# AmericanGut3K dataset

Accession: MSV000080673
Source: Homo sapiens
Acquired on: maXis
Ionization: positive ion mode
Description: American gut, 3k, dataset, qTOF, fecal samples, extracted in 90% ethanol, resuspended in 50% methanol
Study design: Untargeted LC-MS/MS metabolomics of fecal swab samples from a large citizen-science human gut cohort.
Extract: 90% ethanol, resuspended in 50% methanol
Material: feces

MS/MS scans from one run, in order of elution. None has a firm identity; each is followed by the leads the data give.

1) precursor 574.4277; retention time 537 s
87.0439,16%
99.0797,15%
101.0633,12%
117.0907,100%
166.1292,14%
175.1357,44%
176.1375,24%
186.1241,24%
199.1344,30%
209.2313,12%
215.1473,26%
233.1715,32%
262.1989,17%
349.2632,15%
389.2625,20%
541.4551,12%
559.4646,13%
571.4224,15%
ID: By mass alone: 87.0439 C4H7O2+.

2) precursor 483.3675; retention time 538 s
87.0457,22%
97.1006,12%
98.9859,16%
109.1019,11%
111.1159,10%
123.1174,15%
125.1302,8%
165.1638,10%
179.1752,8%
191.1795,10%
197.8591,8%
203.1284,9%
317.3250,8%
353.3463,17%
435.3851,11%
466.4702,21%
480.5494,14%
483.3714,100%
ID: By mass alone: 165.1638 C12H21+, 123.1174 C9H15+, 111.1159 C8H15+, 109.1019 C8H13+, 97.1006 C7H13+.

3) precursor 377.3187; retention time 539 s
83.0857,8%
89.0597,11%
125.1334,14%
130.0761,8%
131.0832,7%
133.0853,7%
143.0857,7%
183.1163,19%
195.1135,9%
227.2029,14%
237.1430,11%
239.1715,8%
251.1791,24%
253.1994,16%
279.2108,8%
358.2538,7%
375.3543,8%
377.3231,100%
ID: By mass alone: 143.0857 C11H11+, 89.0597 C4H9O2+, 83.0857 C6H11+.

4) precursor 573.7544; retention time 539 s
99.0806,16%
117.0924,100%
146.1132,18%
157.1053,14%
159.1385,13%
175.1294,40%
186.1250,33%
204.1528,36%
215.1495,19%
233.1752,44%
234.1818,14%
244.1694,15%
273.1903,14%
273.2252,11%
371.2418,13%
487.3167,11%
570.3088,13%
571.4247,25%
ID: By mass alone: 159.1385 C9H19O2+, 99.0806 C6H11O+.

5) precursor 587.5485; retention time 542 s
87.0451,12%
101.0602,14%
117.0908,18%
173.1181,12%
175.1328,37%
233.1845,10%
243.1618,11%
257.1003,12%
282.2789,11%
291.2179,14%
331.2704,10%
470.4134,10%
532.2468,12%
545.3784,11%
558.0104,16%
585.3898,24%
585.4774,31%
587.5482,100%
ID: Tentative composition C36H72N2NaO2+. This ion alone may not settle the call.

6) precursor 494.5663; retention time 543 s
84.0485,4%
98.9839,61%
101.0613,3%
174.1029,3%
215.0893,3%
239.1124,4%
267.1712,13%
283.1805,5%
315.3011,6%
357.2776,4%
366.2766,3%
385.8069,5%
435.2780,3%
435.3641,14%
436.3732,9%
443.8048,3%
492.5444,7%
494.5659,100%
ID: Tentative composition C34H72N+. A better scan would help confirm this.

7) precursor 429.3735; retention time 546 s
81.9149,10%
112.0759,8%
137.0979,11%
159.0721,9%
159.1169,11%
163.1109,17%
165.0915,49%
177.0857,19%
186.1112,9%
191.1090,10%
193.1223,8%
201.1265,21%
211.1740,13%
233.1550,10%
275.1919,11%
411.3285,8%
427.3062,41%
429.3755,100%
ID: By mass alone: 165.0915 C10H13O2+, 159.1169 C12H15+, 112.0759 C6H10NO+.

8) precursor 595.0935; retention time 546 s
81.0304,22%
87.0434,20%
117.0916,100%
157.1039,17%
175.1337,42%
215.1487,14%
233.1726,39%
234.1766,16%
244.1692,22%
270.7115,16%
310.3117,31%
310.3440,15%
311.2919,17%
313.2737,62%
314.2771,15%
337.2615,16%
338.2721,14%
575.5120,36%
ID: By mass alone: 117.0916 C6H13O2+, 87.0434 C4H7O2+.

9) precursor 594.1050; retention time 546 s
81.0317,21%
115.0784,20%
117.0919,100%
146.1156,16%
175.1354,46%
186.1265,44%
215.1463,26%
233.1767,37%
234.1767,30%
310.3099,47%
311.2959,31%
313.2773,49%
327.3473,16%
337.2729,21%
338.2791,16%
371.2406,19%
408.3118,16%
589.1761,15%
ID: No confident match or formula.

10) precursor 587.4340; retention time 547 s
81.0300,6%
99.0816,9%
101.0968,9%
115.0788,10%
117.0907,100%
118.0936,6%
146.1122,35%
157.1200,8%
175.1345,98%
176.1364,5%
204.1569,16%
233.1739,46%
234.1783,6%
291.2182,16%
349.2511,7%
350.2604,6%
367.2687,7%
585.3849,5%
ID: Tentative composition C36H59O6+. A better scan would help confirm this.

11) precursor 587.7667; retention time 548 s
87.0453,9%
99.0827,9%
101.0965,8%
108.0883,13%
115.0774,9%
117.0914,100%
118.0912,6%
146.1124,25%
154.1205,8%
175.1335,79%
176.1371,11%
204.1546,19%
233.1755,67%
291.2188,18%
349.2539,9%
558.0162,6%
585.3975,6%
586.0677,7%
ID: By mass alone: 117.0914 C6H13O2+, 101.0965 C6H13O+.

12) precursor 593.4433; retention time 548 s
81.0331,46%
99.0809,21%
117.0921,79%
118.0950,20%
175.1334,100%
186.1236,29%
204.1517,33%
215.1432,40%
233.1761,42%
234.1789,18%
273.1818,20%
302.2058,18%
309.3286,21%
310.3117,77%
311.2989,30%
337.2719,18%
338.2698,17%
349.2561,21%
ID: By mass alone: 99.0809 C6H11O+.

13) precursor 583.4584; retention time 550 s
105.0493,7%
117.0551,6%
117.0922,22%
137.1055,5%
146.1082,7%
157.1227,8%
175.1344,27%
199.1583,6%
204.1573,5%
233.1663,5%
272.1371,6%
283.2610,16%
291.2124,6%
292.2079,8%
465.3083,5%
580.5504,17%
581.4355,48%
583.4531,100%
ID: By mass alone: 157.1227 C9H17O2+, 117.0551 C5H9O3+.

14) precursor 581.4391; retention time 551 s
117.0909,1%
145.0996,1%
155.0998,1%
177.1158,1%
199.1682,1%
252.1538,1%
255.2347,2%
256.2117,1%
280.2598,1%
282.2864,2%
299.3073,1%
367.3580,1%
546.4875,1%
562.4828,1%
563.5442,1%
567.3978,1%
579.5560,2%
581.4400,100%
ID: Tentative composition C32H62NaO7+. A better scan would help confirm this.

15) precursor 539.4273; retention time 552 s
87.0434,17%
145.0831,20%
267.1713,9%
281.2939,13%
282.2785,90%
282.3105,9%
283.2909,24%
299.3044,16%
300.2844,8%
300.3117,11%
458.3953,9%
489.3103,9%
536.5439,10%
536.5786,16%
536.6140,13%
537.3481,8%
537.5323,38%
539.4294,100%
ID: Tentative composition C30H60NaO6+. This ion alone may not settle the call. Some main peaks are unassigned, so the spectrum may be mixed.

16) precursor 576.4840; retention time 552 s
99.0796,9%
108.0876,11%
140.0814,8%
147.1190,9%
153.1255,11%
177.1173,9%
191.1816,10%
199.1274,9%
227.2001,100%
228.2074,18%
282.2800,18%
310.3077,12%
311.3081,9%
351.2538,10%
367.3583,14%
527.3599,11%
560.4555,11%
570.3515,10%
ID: Tentative composition C32H66NO7+. A better scan would help confirm this. Confidence 0.82.
Structure candidates for C32H62O7 [M+NH4]+, most likely first: CCCCCCCCCCCC(=O)OCCOCCOCCOCCOC(=O)CCCCCCCCCCC (0.13) | other (0.87)
Assigned peaks: 367.3583 = C24H47O2+ | 282.2800 = C18H36NO+ | 227.2001 = C14H27O2+ | 99.0796 = C6H11O+

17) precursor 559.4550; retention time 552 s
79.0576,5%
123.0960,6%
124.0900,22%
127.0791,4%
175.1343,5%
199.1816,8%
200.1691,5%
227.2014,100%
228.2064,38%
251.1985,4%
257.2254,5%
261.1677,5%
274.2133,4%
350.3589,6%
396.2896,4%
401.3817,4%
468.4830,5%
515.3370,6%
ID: Tentative composition C32H63O7+. Confidence 0.80.
Structure candidates for C32H62O7 [M+H]+, most likely first: CCCCCCCCCCCC(=O)OCCOCCOCCOCCOC(=O)CCCCCCCCCCC (0.14) | other (0.86)
Assigned peaks: 261.1677 = C13H25O5+ | 257.2254 = C19H29+ | 251.1985 = C16H27O2+ | 227.2014 = C14H27O2+

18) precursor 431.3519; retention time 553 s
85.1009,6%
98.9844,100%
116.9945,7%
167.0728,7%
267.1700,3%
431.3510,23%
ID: Tentative composition C28H47O3+. A better scan would help confirm this. Some main peaks are unassigned, so the spectrum may be mixed.

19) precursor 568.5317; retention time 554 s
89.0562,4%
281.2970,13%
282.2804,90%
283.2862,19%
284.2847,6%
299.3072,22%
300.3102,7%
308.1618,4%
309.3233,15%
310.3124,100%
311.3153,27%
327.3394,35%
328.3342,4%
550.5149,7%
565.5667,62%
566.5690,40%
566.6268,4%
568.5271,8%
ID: Tentative composition C35H70NO4+.

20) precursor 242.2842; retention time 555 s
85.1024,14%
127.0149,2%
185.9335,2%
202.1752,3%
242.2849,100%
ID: Composition C16H36N+; not identified further. A better scan would help confirm this.

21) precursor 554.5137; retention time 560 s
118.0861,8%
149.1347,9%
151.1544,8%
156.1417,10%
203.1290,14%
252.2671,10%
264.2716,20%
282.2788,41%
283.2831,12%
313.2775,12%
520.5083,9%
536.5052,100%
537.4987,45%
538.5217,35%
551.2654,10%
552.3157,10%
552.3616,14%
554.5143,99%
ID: Likely the lipid Cer 34:1;O3 (C34H67NO4, [M+H]+).

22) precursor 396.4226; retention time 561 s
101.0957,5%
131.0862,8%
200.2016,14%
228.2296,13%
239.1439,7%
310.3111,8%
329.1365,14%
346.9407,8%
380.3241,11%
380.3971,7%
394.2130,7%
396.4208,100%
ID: Tentative composition C26H54NO+. A better scan would help confirm this.

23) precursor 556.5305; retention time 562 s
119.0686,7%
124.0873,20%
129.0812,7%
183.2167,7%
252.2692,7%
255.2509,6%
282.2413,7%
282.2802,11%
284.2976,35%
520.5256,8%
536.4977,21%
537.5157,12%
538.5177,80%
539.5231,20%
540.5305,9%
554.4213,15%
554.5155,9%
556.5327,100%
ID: Composition C34H70NO4+; not identified further.

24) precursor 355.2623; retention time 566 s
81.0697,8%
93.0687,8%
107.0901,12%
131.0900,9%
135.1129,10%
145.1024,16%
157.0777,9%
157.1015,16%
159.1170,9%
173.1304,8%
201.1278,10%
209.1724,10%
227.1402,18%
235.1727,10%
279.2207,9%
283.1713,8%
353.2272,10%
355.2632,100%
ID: Tentative composition C24H35O2+.

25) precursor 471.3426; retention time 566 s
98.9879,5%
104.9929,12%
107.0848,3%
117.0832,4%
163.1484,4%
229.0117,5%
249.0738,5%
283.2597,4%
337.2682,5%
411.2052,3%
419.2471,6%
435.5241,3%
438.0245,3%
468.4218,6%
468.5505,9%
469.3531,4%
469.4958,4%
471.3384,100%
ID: By mass alone: 163.1484 C12H19+, 107.0848 C8H11+.
